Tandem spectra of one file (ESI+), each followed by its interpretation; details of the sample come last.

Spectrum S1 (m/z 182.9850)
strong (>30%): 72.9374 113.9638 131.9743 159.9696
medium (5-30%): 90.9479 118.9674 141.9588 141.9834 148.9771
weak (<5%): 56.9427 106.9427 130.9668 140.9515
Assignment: Reads as inorganic or metal-containing ion. Observed at 3.6 min.

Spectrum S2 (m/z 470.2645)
strong (>30%): 345.1812 [C19H25N2O4+ loss of C7H11NO] 470.2655 [precursor]
medium (5-30%): 55.0547 [C4H7+] 83.0856 [C6H11+] 126.0914 [C7H12NO+] 166.0864 [C9H12NO2+] 180.1019 [C10H14NO2+] 285.1597 [C17H21N2O2+ loss of C9H15NO3] 345.1464 346.1854
weak (<5%): 152.0704 178.0853 301.1536 [C17H21N2O3+ loss of C9H15NO2]
Assignment: Best ion formula, uncertain: C26H36N3O5+. Possibly formed in the source. Observed at 3.6 min.

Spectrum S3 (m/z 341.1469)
strong (>30%): 217.0719 [C10H12NNaO3+•] 341.1480 [precursor]
medium (5-30%): 55.0755 73.9508 83.0858 [C6H11+] 86.1211 119.0855 [C9H11+] 126.0915 [C7H12NO+] 209.0805 [C11H13O4+ loss of C6H9N2Na]
Assignment: Best ion formula, uncertain: C17H22N2NaO4+. A better scan would help confirm this. Observed at 3.6 min.

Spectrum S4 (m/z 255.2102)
strong (>30%): 255.2108 [precursor]
medium (5-30%): 81.0702 [C6H9+ loss of C13H18] 84.9595 105.0702 [C8H9+ loss of C11H18] 121.1018 [C9H13+ loss of C10H14] 133.1018 [C10H13+ loss of C9H14] 145.1013 [C11H13+ loss of C8H14] 147.1166 [C11H15+ loss of C8H12] 159.1170 [C12H15+ loss of C7H12] 166.0155 232.9290 250.9382
weak (<5%): 95.0854 [C7H11+ loss of C12H16] 231.9849
Assignment: Ion formula C19H27+; adduct and structure open. Observed at 3.6 min.
Candidates, with the chance of each: Androsterone, CC12CCC3C(CCC4CC(O)CCC43C)C1CCC2=O as [M+H-2H2O]+: 0.27; CC12C=CCC1C1C(O)CC3CC(O)CCC3(C)C1CC2 as [M+H-2H2O]+: 0.18; CC12C=CCC=C1CCC1C2=CCC2(C)CCCC12 as [M+H]+: 0.04; Cetadiol, CC12CCC3C(CC=C4CC(O)CCC43C)C1CC(O)C2 as [M+H-2H2O]+: 0.03; something else: 0.48

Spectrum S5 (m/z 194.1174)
strong (>30%): 135.0441 [C8H7O2+ loss of C3H9N] 194.1176 [precursor]
medium (5-30%): 58.0656 [C3H8N+ loss of C8H8O2] 71.9523 111.9684 112.9785 130.9890
weak (<5%): 129.9790
Assignment: Likely formula C11H16NO2 ([M]+, ion C11H16NO2+). Observed at 3.7 min.
Candidates for C11H16NO2 [M]+, with the chance of each: (4-carboxyphenyl)methyl-trimethylazanium, C[N+](C)(C)Cc1ccc(C(=O)O)cc1: 0.48; (3-carboxyphenyl)methyl-trimethylazanium, C[N+](C)(C)Cc1cccc(C(=O)O)c1: 0.03; something else: 0.49

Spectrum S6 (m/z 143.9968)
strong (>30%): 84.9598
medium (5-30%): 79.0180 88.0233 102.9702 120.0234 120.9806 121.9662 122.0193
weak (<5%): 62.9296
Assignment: Reads as inorganic or metal-containing ion. Observed at 3.7 min.

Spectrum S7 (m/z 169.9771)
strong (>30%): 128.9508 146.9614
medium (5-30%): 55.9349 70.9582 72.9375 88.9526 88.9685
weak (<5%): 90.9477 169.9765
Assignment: Reads as inorganic or metal-containing ion. Observed at 3.7 min.

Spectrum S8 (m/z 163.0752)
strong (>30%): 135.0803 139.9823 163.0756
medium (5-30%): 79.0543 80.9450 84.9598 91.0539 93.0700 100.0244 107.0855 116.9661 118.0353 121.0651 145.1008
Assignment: Ion formula C10H11O2+; adduct and structure open. Observed at 3.7 min.

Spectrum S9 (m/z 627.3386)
strong (>30%): 377.1704 [C19H25N2O6+]
medium (5-30%): 126.0911 [C7H12NO+] 127.0159 180.1015 [C10H14NO2+] 231.1388 [C15H19O2+] 242.7993 359.1607 [C19H23N2O5+] 377.6798 378.1734 466.2343 [C26H32N3O5+ loss of C7H15NO3] 485.7304 502.2549 [C26H36N3O7+ loss of C7H11NO] 567.5453 616.0997
Assignment: Best ion formula, uncertain: C33H47N4O8+. Observed at 3.7 min.

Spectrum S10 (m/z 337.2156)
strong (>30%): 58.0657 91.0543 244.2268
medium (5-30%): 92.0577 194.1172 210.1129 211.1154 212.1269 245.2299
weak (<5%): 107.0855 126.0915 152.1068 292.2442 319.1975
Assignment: Small ions: 91.0543 C7H7+, 58.0657 C3H8N+. Commonly read as 91.0543 (benzyl or tropylium), though other structures fit. Formula: undetermined. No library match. Observed at 3.8 min.

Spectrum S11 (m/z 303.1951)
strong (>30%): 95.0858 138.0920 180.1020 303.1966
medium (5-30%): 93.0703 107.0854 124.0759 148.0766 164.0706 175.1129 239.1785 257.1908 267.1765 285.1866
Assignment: Best ion formula, uncertain: C19H27O3+. A better scan would help confirm this. Observed at 3.8 min.

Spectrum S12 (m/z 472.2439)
strong (>30%): 180.1020 [C10H14NO2+]
medium (5-30%): 124.0758 [C7H10NO+] 168.0657 [C8H10NO3+] 181.1055 303.1700 [C17H23N2O3+ loss of C8H11NO3] 347.1602 [C18H23N2O5+ loss of C7H11NO]
weak (<5%): 304.1734 472.2430 [precursor]
Assignment: Ion formula C25H34N3O6+; adduct and structure open. A better scan would help confirm this. Observed at 3.8 min.

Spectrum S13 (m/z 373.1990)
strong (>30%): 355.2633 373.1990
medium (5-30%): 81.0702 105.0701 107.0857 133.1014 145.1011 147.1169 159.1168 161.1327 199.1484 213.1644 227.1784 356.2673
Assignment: Likely formula C20H30O5 ([M+Na]+, ion C20H30NaO5+). Observed at 3.8 min.

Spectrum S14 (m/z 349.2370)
strong (>30%): 107.0855 [C8H11+] 147.1168 [C11H15+] 295.2055 [C21H27O+ loss of 3 H2O] 313.2159 [C21H29O2+ loss of 2 H2O] 331.2269 [C21H31O3+ loss of H2O] 349.2380 [precursor]
medium (5-30%): 93.0698 [C7H9+] 95.0856 [C7H11+] 105.0698 [C8H9+] 133.1013 [C10H13+] 135.1167 [C10H15+] 145.1013 [C11H13+] 159.1170 [C12H15+ loss of C9H18O4] 253.1954 [C19H25+ loss of C2H8O4]
Assignment: Tentatively Alfadolone, CC12CC(=O)C3C(CCC4CC(O)CCC43C)C1CCC2C(=O)CO or a related isomer (C21H32O4, [M+H]+). Observed at 3.8 min.
Candidates for C21H32O4 [M+H]+, with the chance of each: Alfadolone, CC12CC(=O)C3C(CCC4CC(O)CCC43C)C1CCC2C(=O)CO: 0.47; CC(=O)C1(O)CCC2C3CCC4CC(O)CCC4(C)C3C(=O)CC21C: 0.20; CC(=O)C1CCC2C3CCC4CC(O)C(O)CC4(C)C3C(=O)CC12C: 0.07; something else: 0.26

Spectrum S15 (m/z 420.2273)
strong (>30%): 295.1437 [C18H19N2O2+ loss of C7H11NO]
medium (5-30%): 83.0855 [C6H11+] 126.0911 [C7H12NO+] 296.1466 420.2280 [precursor]
weak (<5%): 55.0547 [C4H7+]
Assignment: Likely formula C25H29N3O3 ([M+H]+, ion C25H30N3O3+). Observed at 3.8 min.

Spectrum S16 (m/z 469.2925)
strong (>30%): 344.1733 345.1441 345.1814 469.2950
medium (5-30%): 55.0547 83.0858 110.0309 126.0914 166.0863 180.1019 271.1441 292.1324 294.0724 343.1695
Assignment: Ion formula C27H42NaO5+; adduct and structure open. This ion alone may not settle the call. Some main peaks are unassigned, so the spectrum may be mixed. Observed at 3.8 min.

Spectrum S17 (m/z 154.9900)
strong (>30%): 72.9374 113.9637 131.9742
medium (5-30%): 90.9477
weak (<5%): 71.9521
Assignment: Reads as inorganic or metal-containing ion. Observed at 3.8 min.

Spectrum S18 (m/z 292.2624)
strong (>30%): 91.0543 [C7H7+] 292.2630 [precursor]
medium (5-30%): 58.0657 [C3H8N+] 151.1117 [C10H15O+ loss of C9H19N] 168.1020 200.2006 [C12H26NO+ loss of C7H8]
weak (<5%): 92.0576 95.0857 [C7H11+ loss of C12H23NO] 108.0808 [C7H10N+ loss of C12H24O] 119.0856 [C9H11+ loss of C10H23NO] 159.1682 163.1113 [C11H15O+ loss of C8H19N] 229.1579 275.2007
Assignment: Likely formula C19H34NO ([M]+, ion C19H34NO+). Observed at 3.9 min.
Candidates for C19H34NO [M]+, with the chance of each: C[N+](C)(CCCCCCCCCCO)Cc1ccccc1 (in silico): 0.17; something else: 0.83

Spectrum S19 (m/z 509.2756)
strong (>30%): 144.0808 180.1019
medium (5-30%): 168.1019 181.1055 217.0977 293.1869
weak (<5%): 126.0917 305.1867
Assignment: Small ions: 144.0808 C10H10N+. Formula candidates: C28H37N4O5+ 0.26. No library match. Observed at 3.9 min.

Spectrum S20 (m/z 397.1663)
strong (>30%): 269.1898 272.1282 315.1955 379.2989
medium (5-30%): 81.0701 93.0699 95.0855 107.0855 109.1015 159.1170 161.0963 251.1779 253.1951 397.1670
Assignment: Best ion formula, uncertain: C23H25O6+. A better scan would help confirm this. Observed at 3.9 min.

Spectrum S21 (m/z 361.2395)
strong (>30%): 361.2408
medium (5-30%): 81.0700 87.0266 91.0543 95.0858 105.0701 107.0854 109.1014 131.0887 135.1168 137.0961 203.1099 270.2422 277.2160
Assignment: Small ions: 137.0961 C9H13O+, 135.1168 C10H15+, 109.1014 C8H13+, 107.0854 C8H11+, 105.0701 C8H9+, 95.0858 C7H11+, 91.0543 C7H7+, 81.0700 C6H9+. Commonly read as 91.0543 (benzyl or tropylium), though other structures fit. Formula: undetermined. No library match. Observed at 3.9 min.

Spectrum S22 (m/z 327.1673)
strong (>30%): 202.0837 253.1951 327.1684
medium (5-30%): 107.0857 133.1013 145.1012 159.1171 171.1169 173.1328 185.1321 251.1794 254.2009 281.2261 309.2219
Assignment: Small ions: 173.1328 C13H17+, 171.1169 C13H15+, 159.1171 C12H15+, 145.1012 C11H13+, 133.1013 C10H13+, 107.0857 C8H11+. Formula: undetermined. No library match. Observed at 3.9 min.

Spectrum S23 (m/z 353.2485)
strong (>30%): 353.2485 [precursor]
medium (5-30%): 93.0702 [C7H9+] 95.0860 [C7H11+] 131.0865 [C10H11+] 145.1019 [C11H13+] 149.1331 [C11H17+] 157.1012 [C12H13+ loss of C12H20O2] 159.1173 [C12H15+ loss of C12H18O2] 183.1168 [C14H15+ loss of C10H18O2] 195.1166 [C15H15+ loss of C9H18O2] 196.1429 211.1495 311.2034 335.2370 [C24H31O+ loss of H2O]
Assignment: Best ion formula, uncertain: C24H33O2+. Observed at 3.9 min.

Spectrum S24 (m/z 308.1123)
strong (>30%): 216.1020 [C13H14NO2+ loss of C2H4O4] 244.0972 [C14H14NO3+ loss of CH2O2 + H2O] 262.1064 290.1014 [C15H16NO5+ loss of H2O] 308.1121 [precursor]
medium (5-30%): 81.0701 [C6H9+] 95.0850 [C7H11+] 101.0234 [C4H5O3+] 121.1013 [C9H13+ loss of C6H5NO6] 157.1690 162.0914 [C10H12NO+ loss of C5H6O5] 180.1017 [C10H14NO2+ loss of C5H4O4] 206.0806 [C11H12NO3+ loss of C4H6O3] 290.2107
Assignment: Likely formula C15H17NO6 ([M+H]+, ion C15H18NO6+). Observed at 3.9 min.

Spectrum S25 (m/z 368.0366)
strong (>30%): 131.0274 [C4H7N2OS+] 157.0067 [C5H5N2O2S+]
weak (<5%): 113.0173 368.0393 [precursor]
Assignment: [M+H]+ of C14H13N3O5S2, probably 5'-hydroxymethyl-5'-desmethylmeloxicam, CN1C(C(=O)Nc2ncc(CO)s2)=C(O)c2ccccc2S1(=O)=O. Likely class: Benzothiazines. Observed at 3.9 min.
Candidates for C14H13N3O5S2 [M+H]+, with the chance of each: 5'-hydroxymethyl-5'-desmethylmeloxicam, CN1C(C(=O)Nc2ncc(CO)s2)=C(O)c2ccccc2S1(=O)=O: 0.70; Cc1cnc(N(O)C(=O)C2=C(O)c3ccccc3S(=O)(=O)N2C)s1: 0.04; something else: 0.26

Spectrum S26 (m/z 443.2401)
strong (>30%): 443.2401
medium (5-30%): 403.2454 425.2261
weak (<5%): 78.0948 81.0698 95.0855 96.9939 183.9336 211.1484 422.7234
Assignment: Best ion formula, uncertain: C24H36NaO6+. A better scan would help confirm this. Observed at 4.0 min.

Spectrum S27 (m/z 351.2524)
strong (>30%): 107.0856 [C8H11+] 257.1900 [C18H25O+ loss of C3H10O3] 269.1900 [C19H25O+ loss of C2H10O3] 303.1951 [C19H27O3+ loss of C2H8O] 315.1938 333.2043
medium (5-30%): 95.0856 [C7H11+] 133.1010 [C10H13+] 147.1168 [C11H15+] 159.1170 [C12H15+ loss of C9H20O4] 251.1792 [C19H23+ loss of C2H12O4] 287.2005 [C19H27O2+ loss of C2H8O2] 297.2195 315.2304
Assignment: Best ion formula, uncertain: C21H35O4+. Observed at 4.0 min.
Candidates for C21H34O4 [M+H]+, with the chance of each: 3alpha,20alpha,21-Trihydroxy-5beta-pregnane-11-one, CC12CC(=O)C3C(CCC4CC(O)CCC43C)C1CCC2C(O)CO: 0.13; Pregnanetriolone, CC(O)C1(O)CCC2C3CCC4CC(O)CCC4(C)C3C(=O)CC21C: 0.06; something else: 0.81

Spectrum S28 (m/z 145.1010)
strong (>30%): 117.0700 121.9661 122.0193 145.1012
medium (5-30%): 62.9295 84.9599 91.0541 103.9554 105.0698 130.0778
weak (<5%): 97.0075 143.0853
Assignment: Ion formula C11H13+; adduct and structure open. A better scan would help confirm this. Some main peaks are unassigned, so the spectrum may be mixed. Observed at 4.0 min.

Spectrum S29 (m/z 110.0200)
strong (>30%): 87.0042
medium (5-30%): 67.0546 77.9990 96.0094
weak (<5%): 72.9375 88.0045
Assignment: Reads as magnesium adduct ion (MgC2H4N3O+). A better scan would help confirm this. Observed at 4.0 min.

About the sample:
Sample origin: Rattus norvegicus
Mass spectrometer: Q Exactive
Preparation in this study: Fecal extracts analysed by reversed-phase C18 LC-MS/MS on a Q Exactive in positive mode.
Material: feces
Setting: chronic disruption of rhythms
Treatment: prebiotic diet
Dataset: ONR Primary - Rat - fecal
